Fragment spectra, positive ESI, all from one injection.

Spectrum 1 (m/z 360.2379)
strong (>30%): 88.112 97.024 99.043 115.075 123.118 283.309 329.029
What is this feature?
Ion formula probably C18H34NO6+. A better scan would help confirm this. The spectrum may be mixed. Eluted at 3.4 min. Energy setting: 30.

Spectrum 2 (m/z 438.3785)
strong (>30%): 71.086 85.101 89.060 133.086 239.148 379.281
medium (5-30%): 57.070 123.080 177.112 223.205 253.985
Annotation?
[M+NH4]+ of C23H48O6; a weak lead is 2-[2-[2-[2-(2-tridecoxyethoxy)ethoxy]ethoxy]ethoxy]ethanol, CCCCCCCCCCCCCOCCOCCOCCOCCOCCO or something close to it. Likely class: Organooxygen compounds. The spectrum may be mixed. Eluted at 3.4 min. Energy setting: 30.
Chance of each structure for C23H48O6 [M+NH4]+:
60% 2-[2-[2-[2-(2-tridecoxyethoxy)ethoxy]ethoxy]ethoxy]ethanol, CCCCCCCCCCCCCOCCOCCOCCOCCOCCO
40% something else

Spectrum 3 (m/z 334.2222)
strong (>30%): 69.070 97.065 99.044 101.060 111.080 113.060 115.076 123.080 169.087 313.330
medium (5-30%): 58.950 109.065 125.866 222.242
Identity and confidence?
Likely formula C16H28O6 ([M+NH4]+, ion C16H32NO6+). The spectrum may be mixed. Eluted at 3.4 min. Energy setting: 30.

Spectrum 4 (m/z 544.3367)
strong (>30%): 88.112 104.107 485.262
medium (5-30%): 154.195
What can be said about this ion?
Precursor loses C3H9N to 485.262. Likely formula C26H52NO7P ([M+Na]+, ion C26H52NNaO7P+). Likely class: Glycerophospholipids. The spectrum may be mixed. Eluted at 3.4 min. Energy setting: 30.

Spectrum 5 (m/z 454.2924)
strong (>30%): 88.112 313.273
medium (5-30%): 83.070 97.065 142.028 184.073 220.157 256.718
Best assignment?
Precursor loses C2H8NO4P to 313.273. Ion formula probably C21H45NO7P+. The spectrum may be mixed. Eluted at 3.4 min. Energy setting: 30.

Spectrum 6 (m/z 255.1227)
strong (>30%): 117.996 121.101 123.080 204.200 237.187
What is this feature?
Precursor loses C5H8O4 to 123.080. Ion formula probably C13H19O5+. A better scan would help confirm this. Some main peaks are unassigned, so the spectrum may be mixed. The spectrum may be mixed. Eluted at 3.4 min. Energy setting: 30.

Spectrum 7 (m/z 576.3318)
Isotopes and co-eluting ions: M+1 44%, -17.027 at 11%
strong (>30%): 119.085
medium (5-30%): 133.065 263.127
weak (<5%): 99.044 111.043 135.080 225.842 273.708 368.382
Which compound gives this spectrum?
Small ions: 119.085 C9H11+. Ranked ion formulas (unconfirmed): C35H46NO6+, score 0.79. Eluted at 3.4 min. Energy setting: 30.

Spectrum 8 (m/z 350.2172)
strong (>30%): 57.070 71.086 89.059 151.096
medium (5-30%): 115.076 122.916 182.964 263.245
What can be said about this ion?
Ion formula probably C16H32NO7+. The spectrum may be mixed. Eluted at 3.4 min. Energy setting: 30.

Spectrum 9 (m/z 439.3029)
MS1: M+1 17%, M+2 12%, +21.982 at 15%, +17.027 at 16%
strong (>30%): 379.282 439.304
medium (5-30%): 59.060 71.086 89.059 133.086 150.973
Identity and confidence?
Precursor loses C2H4O2 to 379.282. Likely formula C23H44O6 ([M+Na]+, ion C23H44NaO6+). Eluted at 3.4 min. Energy setting: 30.

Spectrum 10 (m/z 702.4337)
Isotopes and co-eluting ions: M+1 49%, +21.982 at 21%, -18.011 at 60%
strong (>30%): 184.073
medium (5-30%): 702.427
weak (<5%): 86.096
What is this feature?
Tentatively the lipid PS 30:3 (C36H64NO10P, [M+H]+). Eluted at 3.4 min. Energy setting: 30.

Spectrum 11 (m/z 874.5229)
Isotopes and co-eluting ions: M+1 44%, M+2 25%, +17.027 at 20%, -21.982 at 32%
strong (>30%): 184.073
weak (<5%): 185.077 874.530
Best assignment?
Ion formula probably C46H78NNaO11P+. This ion alone may not settle the call. Eluted at 3.4 min. Energy setting: 30.

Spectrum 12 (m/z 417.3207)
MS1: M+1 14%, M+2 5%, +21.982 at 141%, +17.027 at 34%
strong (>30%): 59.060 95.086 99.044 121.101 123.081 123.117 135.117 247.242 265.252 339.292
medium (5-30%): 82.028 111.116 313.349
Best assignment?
Likely formula C23H44O6 ([M+H]+, ion C23H45O6+). Eluted at 3.4 min. Energy setting: 30.
Chance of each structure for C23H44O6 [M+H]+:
6% CC(=O)OC(CCCCCCCCCCCCC(C)C)CC(=O)OC(CO)CO
3% 2,3-dihydroxypropyl 12-acetyloxyoctadecanoate, CCCCCCC(CCCCCCCCCCC(=O)OCC(O)CO)OC(C)=O
3% 2-O-[(3r)-3-(acetyloxy)octadecanoyl]-glycerol, CCCCCCCCCCCCCCCC(CC(=O)OC(CO)CO)OC(C)=O
88% something else

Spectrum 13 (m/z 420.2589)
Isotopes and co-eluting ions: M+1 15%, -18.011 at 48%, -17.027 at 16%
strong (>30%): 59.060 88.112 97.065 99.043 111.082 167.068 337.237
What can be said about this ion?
Ion formula probably C20H38NO8+. A better scan would help confirm this. Eluted at 3.4 min. Energy setting: 30.

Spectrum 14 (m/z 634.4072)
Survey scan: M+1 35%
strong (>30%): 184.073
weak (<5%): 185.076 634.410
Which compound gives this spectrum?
Likely the lipid PS 26:0 (C32H62NO10P, [M+H-H2O]+). Eluted at 3.4 min. Energy setting: 30.

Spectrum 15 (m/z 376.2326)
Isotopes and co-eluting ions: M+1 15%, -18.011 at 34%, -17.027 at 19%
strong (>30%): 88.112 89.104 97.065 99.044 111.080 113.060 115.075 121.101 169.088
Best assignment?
Composition C18H34NO7+; not identified further. A better scan would help confirm this. Eluted at 3.4 min. Energy setting: 30.

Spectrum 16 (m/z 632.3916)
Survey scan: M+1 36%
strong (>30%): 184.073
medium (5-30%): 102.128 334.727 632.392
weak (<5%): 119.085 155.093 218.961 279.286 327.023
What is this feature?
Tentatively the lipid PC 24:3;O (C32H58NO9P, [M+H]+). Eluted at 3.4 min. Energy setting: 30.

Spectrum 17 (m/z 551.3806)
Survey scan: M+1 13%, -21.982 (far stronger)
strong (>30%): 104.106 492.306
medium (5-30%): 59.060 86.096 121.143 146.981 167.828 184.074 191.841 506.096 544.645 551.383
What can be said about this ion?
Precursor loses C3H9N to 492.306. Small ions: 104.106 C5H14NO+, 86.096 C5H12N+, 59.060 C2H7N2+. Often a marker: 104.106 (choline); isomers are possible. Eluted at 3.4 min. Energy setting: 30.

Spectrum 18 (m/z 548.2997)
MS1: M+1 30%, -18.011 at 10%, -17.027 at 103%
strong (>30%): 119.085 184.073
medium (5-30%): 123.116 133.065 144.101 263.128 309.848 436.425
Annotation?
Small ions: 123.116 C9H15+, 119.085 C9H11+. Eluted at 3.4 min. Energy setting: 30.

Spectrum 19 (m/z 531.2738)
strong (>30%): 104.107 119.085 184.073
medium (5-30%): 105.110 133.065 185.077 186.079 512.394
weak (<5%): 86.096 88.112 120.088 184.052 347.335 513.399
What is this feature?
Small ions: 119.085 C9H11+, 104.107 C5H14NO+. Often a marker: 104.107 (choline); isomers are possible. The spectrum may be mixed. Eluted at 3.4 min. Energy setting: 30.

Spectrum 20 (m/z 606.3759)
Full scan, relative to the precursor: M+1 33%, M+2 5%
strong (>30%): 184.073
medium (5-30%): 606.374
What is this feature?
Tentatively the lipid PC 22:2;O (C30H56NO9P, [M+H]+). Eluted at 3.4 min. Energy setting: 30.

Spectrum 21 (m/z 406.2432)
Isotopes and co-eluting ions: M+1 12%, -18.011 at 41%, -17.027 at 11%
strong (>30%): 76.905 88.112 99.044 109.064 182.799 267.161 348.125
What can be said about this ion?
Ion formula probably C19H36NO8+. A better scan would help confirm this. Some main peaks are unassigned, so the spectrum may be mixed. Eluted at 3.4 min. Energy setting: 30.

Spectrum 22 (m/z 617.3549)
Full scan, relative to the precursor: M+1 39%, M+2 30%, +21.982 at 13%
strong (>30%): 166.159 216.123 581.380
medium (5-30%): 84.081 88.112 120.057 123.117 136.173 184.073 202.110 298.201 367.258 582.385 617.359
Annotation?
Small ions: 166.159 C11H20N+, 123.117 C9H15+, 84.081 C5H10N+. Often a marker: 84.081 (lysine or pipecolate immonium); isomers are possible. Eluted at 3.4 min. Energy setting: 30.

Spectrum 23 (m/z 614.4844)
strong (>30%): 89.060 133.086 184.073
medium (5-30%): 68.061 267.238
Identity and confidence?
Small ions: 133.086 C6H13O3+, 89.060 C4H9O2+. Often a marker: 133.086 (polyethylene glycol unit), 89.060 (polyethylene glycol unit); isomers are possible. Eluted at 3.4 min. Energy setting: 30.

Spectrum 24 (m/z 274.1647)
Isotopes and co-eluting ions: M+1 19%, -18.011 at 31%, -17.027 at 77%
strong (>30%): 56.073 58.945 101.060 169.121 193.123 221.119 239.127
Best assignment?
Precursor loses H2O + NH3 to 239.127. Composition C13H24NO5+; not identified further. A better scan would help confirm this. Eluted at 3.4 min. Energy setting: 30.

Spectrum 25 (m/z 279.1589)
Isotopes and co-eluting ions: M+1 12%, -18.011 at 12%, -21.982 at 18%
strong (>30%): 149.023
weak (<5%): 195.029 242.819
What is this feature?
Ion formula probably C16H23O4+. Likely class: Benzene and substituted derivatives. Eluted at 3.4 min. Energy setting: 30.
Chance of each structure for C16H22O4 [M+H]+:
26% Dibutyl phthalate, CCCCOC(=O)c1ccccc1C(=O)OCCCC
4% Diisobutyl phthalate, CC(C)COC(=O)c1ccccc1C(=O)OCC(C)C
4% Octyl hydrogen phthalate, CCCCCCCCOC(=O)c1ccccc1C(=O)O
66% something else

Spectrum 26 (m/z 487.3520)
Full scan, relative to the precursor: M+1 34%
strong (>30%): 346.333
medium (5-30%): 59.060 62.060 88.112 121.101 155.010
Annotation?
Precursor loses C2H8NO4P to 346.333. Small ions: 121.101 C9H13+, 88.112 C5H14N+, 62.060 C2H8NO+. Ranked ion formulas (unconfirmed): C29H47N2O4+, score 0.35. Eluted at 3.4 min. Energy setting: 30.

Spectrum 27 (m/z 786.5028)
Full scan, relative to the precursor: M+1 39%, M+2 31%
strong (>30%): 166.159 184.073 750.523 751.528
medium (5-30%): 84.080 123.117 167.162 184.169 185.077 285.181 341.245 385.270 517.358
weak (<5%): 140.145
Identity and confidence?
Small ions: 166.159 C11H20N+, 123.117 C9H15+, 84.080 C5H10N+. Often a marker: 84.080 (lysine or pipecolate immonium); isomers are possible. Eluted at 3.4 min. Energy setting: 30.

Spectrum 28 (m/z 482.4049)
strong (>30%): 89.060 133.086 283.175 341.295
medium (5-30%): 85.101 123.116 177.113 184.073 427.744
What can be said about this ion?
[M+NH4]+ of C25H52O7; a weak lead is CCCCCCCCCCCCCOCCOCCOCCOCCOCCOCCO or something close to it. The spectrum may be mixed. Eluted at 3.4 min. Energy setting: 30.
Chance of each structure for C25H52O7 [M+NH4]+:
30% CCCCCCCCCCCCCOCCOCCOCCOCCOCCOCCO
7% CCCCCCCCCCCC(C)OCCOCCOCCOCCOCCOCCO (in silico)
63% something else

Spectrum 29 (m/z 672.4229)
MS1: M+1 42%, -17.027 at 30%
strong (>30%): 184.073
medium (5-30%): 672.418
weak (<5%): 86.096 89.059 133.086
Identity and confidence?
Likely formula C35H62NO9P ([M+H]+, ion C35H63NO9P+). Likely class: Glycerophospholipids. Eluted at 3.4 min. Energy setting: 30.

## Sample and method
Sample origin: Caenorhabditis elegans
Mass spectrometer: Thermo Orbitrap ID-X Tribrid
Study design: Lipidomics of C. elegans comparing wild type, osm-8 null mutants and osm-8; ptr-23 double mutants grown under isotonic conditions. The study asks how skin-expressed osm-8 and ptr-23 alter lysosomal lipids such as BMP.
Sample metadata: time: day 1 adult; method: positive mode lipidomics, C18; genotype: osm-8(dr170) ptr-23(dr180) double mutant; material: whole worms (day 1 adults); medium: NGM plates with OP50, 51 mM NaCl
Data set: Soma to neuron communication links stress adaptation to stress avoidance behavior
